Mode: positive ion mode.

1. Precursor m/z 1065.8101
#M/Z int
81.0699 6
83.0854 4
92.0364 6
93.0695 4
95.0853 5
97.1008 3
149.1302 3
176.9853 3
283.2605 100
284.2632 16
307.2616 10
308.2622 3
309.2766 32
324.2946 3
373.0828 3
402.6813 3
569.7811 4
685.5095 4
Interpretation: By mass alone: 95.0853 C7H11+, 81.0699 C6H9+. Retention 1248 s.

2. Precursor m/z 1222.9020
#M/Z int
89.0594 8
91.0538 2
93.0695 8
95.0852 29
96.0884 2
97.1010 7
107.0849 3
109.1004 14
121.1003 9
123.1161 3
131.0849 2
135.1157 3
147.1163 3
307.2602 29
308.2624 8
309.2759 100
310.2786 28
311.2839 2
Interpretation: Likely formula C33H62O9 ([2M+NH4]+, ion C66H128NO18+). Another ion of the same compound would help confirm this. (p = 0.88). Retention 1251 s.
Peaks:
  93.0695 C7H9+
  95.0852 C7H11+
  97.1010 C7H13+
  109.1004 C8H13+
  121.1003 C9H13+
  307.2602 C20H35O2+
  309.2759 C20H37O2+

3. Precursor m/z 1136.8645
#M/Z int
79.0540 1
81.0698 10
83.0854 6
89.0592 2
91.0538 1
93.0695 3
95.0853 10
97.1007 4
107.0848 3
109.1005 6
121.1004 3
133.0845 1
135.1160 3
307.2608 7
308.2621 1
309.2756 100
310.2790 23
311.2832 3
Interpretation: By mass alone: 109.1005 C8H13+, 95.0853 C7H11+, 83.0854 C6H11+, 81.0698 C6H9+. Retention 1253 s.

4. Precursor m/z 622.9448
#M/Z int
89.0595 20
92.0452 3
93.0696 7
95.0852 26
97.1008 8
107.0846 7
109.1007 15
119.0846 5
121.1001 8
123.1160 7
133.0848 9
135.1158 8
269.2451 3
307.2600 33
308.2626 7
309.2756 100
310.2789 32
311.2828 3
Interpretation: By mass alone: 135.1158 C10H15+, 123.1160 C9H15+, 121.1001 C9H13+, 109.1007 C8H13+, 107.0846 C8H11+, 97.1008 C7H13+, 95.0852 C7H11+, 93.0696 C7H9+, 89.0595 C4H9O2+. Often a marker: 89.0595 (polyethylene glycol unit); isomers are possible. Retention 1258 s.

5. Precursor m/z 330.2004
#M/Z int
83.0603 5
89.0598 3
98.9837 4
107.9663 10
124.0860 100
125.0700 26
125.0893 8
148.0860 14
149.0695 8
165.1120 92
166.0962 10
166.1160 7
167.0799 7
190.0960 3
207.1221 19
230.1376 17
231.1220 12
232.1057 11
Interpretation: By mass alone: 166.0962 C8H12N3O+, 148.0860 C8H10N3+, 124.0860 C6H10N3+. Retention 1259 s.

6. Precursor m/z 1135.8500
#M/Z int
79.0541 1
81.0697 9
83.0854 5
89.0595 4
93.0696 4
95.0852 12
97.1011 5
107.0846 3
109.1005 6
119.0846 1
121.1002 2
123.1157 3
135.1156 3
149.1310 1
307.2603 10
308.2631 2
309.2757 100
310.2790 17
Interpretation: By mass alone: 109.1005 C8H13+, 95.0852 C7H11+, 81.0697 C6H9+. Retention 1260 s.

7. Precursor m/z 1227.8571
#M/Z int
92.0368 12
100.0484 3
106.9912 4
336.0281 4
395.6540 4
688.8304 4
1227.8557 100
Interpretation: Ion formula C66H124NaO18+; adduct and structure open. Another ion of the same compound would help confirm this. Retention 1267 s.

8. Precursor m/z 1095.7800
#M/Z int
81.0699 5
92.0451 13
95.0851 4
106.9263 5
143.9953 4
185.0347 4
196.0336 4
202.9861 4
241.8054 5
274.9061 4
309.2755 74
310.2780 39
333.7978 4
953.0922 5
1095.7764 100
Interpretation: By mass alone: 95.0851 C7H11+, 81.0699 C6H9+. Retention 1273 s.

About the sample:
Species: Theonella swinhoei
MS platform: Q Exactive
Run details: strain: yellow chemotype; material: whole sponge
Data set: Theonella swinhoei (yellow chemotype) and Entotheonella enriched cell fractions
